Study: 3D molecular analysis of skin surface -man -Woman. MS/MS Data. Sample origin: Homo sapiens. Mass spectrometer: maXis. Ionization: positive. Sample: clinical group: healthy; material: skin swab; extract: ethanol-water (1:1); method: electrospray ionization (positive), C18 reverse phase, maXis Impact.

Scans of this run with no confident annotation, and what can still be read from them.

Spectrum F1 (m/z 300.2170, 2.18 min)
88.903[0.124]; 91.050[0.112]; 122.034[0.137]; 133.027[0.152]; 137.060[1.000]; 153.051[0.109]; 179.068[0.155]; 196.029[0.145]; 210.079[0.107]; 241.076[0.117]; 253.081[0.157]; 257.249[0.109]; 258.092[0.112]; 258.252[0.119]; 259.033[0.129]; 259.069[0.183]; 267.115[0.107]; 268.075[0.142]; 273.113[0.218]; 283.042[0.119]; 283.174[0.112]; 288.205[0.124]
Ion formula probably C16H30NO4+. Much of the strong signal is not assigned to this ion.

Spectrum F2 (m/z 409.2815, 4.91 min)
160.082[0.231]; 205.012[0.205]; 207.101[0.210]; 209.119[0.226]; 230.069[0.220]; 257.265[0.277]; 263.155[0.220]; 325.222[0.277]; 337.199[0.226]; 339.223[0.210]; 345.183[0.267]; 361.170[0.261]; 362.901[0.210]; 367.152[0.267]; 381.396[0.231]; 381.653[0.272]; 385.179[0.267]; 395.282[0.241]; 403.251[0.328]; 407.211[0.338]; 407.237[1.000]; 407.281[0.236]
Ion formula probably C21H37N4O4+. This spectrum alone may not be enough to confirm it. Much of the strong signal is not assigned to this ion.
